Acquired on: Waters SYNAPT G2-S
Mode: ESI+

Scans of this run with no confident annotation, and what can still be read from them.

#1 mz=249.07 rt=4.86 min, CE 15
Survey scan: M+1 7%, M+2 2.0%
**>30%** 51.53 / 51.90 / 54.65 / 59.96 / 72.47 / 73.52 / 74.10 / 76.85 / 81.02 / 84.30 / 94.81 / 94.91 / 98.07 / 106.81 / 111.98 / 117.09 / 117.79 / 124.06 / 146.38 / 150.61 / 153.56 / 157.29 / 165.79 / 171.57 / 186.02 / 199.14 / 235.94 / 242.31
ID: Tentative composition C8H13N2O7+. This spectrum alone may not be enough to confirm it.

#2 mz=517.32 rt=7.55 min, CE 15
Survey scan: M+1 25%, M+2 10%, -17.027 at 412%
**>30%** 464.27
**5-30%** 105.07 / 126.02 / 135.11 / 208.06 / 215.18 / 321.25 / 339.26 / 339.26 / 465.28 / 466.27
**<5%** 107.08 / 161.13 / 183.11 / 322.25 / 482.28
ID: Tentative composition C27H49O7S+. This spectrum alone may not be enough to confirm it. Confidence 0.68.

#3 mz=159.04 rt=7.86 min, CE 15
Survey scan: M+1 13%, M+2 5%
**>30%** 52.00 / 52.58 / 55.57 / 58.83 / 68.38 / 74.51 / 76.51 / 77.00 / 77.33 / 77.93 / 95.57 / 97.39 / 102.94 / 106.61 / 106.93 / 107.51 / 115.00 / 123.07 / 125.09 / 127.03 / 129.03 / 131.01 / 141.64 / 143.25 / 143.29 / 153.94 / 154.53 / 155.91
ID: Tentative composition C10H7O2+. This spectrum alone may not be enough to confirm it.

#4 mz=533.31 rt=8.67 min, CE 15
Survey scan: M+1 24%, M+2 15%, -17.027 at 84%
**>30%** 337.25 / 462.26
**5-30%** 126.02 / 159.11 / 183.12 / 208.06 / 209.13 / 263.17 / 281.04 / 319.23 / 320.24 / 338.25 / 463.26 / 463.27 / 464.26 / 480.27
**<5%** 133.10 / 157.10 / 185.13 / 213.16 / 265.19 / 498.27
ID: Tentative composition C27H49O8S+. This spectrum alone may not be enough to confirm it.

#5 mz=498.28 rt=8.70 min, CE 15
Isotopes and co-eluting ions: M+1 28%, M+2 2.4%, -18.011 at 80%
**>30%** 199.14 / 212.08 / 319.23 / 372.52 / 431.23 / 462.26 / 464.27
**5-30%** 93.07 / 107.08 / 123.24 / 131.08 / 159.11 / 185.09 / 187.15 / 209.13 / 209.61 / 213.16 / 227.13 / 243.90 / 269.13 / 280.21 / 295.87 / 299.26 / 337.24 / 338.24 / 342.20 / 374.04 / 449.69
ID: Tentative composition C22H45NO9P+. This spectrum alone may not be enough to confirm it.

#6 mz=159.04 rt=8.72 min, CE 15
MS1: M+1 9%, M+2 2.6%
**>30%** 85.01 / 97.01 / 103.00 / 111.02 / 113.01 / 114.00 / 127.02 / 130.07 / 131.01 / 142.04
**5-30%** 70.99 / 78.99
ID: Tentative composition C10H7O2+. This spectrum alone may not be enough to confirm it.

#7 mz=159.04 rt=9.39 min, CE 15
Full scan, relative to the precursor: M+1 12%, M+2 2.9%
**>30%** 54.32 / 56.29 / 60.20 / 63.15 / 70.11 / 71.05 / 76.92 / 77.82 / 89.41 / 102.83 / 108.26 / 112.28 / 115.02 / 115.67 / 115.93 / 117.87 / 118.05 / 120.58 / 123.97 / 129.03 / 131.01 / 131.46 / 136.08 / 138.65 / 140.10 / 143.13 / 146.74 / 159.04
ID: Tentative composition C10H7O2+. This spectrum alone may not be enough to confirm it.

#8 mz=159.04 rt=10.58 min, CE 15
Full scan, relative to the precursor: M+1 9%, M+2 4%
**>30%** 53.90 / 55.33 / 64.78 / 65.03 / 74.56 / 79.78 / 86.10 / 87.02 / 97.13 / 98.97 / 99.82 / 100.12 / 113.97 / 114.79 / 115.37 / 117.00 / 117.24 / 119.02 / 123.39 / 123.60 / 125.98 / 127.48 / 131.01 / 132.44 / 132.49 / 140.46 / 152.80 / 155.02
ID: Tentative composition C10H7O2+. This spectrum alone may not be enough to confirm it.

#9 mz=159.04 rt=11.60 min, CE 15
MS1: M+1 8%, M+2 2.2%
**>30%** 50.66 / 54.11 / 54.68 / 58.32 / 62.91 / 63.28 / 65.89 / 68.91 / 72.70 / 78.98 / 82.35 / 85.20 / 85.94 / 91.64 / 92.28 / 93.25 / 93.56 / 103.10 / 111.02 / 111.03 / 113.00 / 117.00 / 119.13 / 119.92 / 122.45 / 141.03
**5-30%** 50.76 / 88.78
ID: Tentative composition C10H7O2+. This spectrum alone may not be enough to confirm it.

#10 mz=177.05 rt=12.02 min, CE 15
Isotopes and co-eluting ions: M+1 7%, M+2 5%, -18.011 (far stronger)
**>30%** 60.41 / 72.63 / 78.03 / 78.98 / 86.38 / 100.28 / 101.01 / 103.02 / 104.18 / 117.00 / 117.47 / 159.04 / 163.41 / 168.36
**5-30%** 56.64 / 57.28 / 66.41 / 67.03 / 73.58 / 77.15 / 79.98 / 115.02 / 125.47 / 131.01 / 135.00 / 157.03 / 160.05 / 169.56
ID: Tentative composition C10H9O3+. This spectrum alone may not be enough to confirm it.

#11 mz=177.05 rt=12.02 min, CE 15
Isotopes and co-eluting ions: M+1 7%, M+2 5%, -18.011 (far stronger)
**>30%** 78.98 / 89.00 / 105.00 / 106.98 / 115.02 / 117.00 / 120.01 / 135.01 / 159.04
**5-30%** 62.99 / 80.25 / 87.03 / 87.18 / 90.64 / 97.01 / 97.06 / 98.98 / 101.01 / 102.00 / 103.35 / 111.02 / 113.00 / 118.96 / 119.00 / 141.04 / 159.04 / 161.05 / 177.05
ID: Tentative composition C10H9O3+. This spectrum alone may not be enough to confirm it.

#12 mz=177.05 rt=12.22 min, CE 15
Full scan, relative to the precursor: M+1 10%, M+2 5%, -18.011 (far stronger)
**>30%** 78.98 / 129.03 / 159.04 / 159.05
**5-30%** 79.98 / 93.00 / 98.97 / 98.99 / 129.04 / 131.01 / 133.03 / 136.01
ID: Tentative composition C10H9O3+. This spectrum alone may not be enough to confirm it.

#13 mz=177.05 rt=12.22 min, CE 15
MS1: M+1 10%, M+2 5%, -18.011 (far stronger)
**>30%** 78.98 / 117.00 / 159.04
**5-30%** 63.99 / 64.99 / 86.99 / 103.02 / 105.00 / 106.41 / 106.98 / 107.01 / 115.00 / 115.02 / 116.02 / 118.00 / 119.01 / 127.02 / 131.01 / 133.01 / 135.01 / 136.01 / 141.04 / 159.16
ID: Tentative composition C10H9O3+. This spectrum alone may not be enough to confirm it.

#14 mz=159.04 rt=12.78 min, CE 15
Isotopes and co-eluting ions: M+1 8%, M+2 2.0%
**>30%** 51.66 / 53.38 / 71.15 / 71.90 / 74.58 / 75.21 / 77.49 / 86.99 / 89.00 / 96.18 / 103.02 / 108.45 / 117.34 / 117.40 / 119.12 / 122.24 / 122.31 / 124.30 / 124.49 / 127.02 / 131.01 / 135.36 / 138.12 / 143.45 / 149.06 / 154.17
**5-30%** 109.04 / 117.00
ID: Tentative composition C10H7O2+. This spectrum alone may not be enough to confirm it.

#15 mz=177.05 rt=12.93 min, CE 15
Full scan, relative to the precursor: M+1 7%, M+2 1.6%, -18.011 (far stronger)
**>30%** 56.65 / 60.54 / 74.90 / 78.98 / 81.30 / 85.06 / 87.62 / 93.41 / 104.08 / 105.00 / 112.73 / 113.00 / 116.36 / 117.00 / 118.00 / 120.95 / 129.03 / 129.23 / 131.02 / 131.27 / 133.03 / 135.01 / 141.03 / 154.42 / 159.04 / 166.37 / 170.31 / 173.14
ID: Tentative composition C10H9O3+. This spectrum alone may not be enough to confirm it.

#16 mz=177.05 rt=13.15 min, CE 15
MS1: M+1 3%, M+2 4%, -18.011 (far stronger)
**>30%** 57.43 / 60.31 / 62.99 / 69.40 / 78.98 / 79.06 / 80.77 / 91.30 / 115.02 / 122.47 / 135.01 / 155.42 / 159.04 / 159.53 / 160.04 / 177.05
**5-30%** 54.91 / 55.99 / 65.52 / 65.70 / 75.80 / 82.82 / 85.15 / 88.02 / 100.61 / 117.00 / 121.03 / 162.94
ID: Tentative composition C10H9O3+. This spectrum alone may not be enough to confirm it.

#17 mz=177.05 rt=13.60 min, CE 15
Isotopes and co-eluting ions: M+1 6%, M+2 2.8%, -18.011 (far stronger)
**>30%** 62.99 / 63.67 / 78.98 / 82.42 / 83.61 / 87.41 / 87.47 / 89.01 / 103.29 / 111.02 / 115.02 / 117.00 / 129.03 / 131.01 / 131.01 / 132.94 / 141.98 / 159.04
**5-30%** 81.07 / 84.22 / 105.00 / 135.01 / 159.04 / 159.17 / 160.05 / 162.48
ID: Tentative composition C10H9O3+. This spectrum alone may not be enough to confirm it.

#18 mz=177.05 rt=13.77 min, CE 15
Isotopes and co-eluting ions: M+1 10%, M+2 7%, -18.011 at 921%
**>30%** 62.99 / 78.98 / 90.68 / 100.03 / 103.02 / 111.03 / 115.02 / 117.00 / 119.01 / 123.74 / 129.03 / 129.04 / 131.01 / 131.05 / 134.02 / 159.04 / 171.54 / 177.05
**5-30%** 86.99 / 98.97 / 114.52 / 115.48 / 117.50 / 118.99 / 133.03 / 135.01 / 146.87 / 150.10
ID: Tentative composition C10H9O3+. This spectrum alone may not be enough to confirm it.

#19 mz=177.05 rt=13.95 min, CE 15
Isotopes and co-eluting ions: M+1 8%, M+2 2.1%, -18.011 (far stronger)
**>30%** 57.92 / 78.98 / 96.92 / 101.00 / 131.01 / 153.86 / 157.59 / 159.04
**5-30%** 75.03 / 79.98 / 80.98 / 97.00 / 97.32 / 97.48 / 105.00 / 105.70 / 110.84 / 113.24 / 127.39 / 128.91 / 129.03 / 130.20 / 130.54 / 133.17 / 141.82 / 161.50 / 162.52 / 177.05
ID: Tentative composition C10H9O3+. This spectrum alone may not be enough to confirm it.
